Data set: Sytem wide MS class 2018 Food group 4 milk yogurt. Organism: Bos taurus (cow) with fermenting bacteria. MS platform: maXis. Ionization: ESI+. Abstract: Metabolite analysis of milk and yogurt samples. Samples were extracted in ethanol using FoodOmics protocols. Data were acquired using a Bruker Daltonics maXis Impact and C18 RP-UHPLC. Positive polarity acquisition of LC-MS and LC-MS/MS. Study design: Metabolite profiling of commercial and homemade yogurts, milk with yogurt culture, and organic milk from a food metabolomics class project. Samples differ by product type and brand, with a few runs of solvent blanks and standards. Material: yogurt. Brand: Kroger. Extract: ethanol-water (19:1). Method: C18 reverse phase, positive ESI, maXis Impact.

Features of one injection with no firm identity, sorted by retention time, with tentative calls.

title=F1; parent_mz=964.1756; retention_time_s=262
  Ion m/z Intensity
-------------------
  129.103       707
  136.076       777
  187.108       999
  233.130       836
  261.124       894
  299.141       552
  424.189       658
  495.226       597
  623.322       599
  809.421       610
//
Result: Small ions: 136.076 C8H10NO+, 129.103 C6H13N2O+.

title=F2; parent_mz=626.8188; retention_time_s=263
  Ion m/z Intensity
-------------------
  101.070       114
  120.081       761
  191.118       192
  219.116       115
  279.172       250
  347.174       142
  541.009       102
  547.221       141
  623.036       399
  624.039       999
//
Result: Small ions: 120.081 C8H10N+, 101.070 C4H9N2O+.

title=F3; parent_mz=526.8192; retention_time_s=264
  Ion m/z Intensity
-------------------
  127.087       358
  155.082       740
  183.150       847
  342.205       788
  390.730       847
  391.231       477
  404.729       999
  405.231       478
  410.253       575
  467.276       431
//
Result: No confident match or formula.

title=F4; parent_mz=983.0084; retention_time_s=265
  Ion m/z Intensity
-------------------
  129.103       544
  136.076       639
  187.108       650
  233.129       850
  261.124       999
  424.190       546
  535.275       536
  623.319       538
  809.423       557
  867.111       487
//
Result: Small ions: 136.076 C8H10NO+, 129.103 C6H13N2O+.

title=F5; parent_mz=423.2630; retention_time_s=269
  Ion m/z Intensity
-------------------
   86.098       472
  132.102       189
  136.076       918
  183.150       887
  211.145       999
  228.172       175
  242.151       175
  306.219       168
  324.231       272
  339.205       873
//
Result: Small ions: 136.076 C8H10NO+.

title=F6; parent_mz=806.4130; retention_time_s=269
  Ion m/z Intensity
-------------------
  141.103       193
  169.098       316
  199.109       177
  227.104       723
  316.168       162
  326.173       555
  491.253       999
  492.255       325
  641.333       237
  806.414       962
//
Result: Small ions: 141.103 C7H13N2O+.

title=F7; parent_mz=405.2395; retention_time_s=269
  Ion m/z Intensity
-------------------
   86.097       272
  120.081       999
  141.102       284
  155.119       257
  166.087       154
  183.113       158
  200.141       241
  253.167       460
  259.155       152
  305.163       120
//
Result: Tentative formulas, best first: C22H33N2O5+ (score 0.27, explains 69%). Small ions: 166.087 C9H12NO2+, 141.102 C7H13N2O+, 120.081 C8H10N+.

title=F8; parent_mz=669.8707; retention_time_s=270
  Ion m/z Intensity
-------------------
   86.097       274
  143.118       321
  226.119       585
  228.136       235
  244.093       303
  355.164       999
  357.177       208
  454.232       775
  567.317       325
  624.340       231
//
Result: Small ions: 143.118 C7H15N2O+.

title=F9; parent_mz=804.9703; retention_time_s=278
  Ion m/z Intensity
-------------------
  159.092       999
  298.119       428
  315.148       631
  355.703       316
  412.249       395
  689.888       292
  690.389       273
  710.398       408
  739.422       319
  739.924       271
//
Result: No confident match or formula.

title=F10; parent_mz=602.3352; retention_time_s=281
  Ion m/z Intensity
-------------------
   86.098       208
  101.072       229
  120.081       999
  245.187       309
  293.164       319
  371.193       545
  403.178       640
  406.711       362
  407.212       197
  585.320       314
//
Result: Small ions: 120.081 C8H10N+, 101.072 C4H9N2O+.

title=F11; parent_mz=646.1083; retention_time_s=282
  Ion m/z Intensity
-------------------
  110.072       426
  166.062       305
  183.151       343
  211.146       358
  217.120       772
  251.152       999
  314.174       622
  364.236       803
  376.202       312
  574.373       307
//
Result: Not annotated.

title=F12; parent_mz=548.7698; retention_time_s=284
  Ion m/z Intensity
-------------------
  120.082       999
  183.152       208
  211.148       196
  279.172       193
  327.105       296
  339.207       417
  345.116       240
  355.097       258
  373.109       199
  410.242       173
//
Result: Unknown.

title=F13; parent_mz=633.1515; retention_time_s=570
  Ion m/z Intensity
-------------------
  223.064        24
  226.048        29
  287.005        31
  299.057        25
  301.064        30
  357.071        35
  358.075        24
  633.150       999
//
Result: Likely siloxane background ion. A better scan would help confirm this. Estimated probability 0.93.

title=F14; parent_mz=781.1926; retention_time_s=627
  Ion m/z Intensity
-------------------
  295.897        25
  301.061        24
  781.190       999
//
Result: Likely siloxane background ion. A better scan would help confirm this. Estimated probability 0.90.

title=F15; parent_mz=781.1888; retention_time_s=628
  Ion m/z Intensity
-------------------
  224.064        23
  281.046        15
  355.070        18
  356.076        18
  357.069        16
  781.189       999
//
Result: Likely siloxane background ion. A better scan would help confirm this. Estimated probability 0.93.

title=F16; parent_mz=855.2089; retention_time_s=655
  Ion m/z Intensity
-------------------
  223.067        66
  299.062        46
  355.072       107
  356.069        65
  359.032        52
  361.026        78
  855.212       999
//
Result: Likely siloxane background ion. Estimated probability 0.95.

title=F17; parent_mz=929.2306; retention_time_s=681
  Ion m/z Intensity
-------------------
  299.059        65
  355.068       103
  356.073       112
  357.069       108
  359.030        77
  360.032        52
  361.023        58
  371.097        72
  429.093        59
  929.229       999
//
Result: Likely siloxane background ion. Estimated probability 0.95.

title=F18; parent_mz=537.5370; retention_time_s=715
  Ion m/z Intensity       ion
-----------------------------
  281.296       127 C18H37N2+
  282.280       999 C18H36NO+
  283.283       226
  299.306       226 C18H39N2O+
  300.308        40
  537.534        39 C34H69N2O2+ (precursor)
//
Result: Tentatively N-[2-(hexadecanoylamino)ethyl]hexadecanamide, CCCCCCCCCCCCCCCC(=O)NCCNC(=O)CCCCCCCCCCCCCCC or a related isomer (C34H68N2O2, [M+H]+). Class: Fatty Acyls. Estimated probability 0.68.
Chance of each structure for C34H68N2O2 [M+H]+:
  N-[2-(hexadecanoylamino)ethyl]hexadecanamide, CCCCCCCCCCCCCCCC(=O)NCCNC(=O)CCCCCCCCCCCCCCC: 0.68
  something else: 0.32

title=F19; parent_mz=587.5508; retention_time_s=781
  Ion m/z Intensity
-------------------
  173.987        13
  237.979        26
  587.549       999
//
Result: Composition C36H72N2NaO2+; not identified further. This ion alone may not settle the call.

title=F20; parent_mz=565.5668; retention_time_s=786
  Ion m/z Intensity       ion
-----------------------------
  281.295       142 C18H37N2+
  282.279       999 C18H36NO+
  283.283       195
  299.306       195 C18H39N2O+
  309.328       162 C20H41N2+
  310.311       962 C20H40NO+
  311.313       269
  312.318        52
  327.337       232 C20H43N2O+
  565.565        92 C36H73N2O2+ (precursor)
//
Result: [M+H]+ of C36H72N2O2; probably N-[2-(hexadecanoylamino)ethyl]octadecanamide, CCCCCCCCCCCCCCCCCC(=O)NCCNC(=O)CCCCCCCCCCCCCCC or a near isomer. Estimated probability 0.73.
Chance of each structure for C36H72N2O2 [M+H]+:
  N-[2-(hexadecanoylamino)ethyl]octadecanamide, CCCCCCCCCCCCCCCCCC(=O)NCCNC(=O)CCCCCCCCCCCCCCC: 0.73
  something else: 0.27

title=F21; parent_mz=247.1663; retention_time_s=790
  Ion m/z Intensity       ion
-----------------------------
  107.060        94 C6H7N2+ (loss of C6H12N4)
  124.087       999 C6H10N3+ (loss of C6H9N3)
  125.087        45
  148.088       195 C8H10N3+ (loss of C4H9N3)
  165.115       121 C8H13N4+ (loss of C4H6N2)
  189.111        62
//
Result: Best ion formula, uncertain: C12H19N6+. Estimated probability 0.74.

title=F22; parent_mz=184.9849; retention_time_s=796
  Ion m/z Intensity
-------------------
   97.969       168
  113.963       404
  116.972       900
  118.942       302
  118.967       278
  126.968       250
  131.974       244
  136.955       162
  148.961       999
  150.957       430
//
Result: Likely inorganic or metal-containing ion. Estimated probability 0.80.

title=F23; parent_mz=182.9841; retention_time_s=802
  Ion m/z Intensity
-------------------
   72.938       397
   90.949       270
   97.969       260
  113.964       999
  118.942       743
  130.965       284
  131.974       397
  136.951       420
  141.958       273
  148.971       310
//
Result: Likely inorganic or metal-containing ion. Estimated probability 0.80.
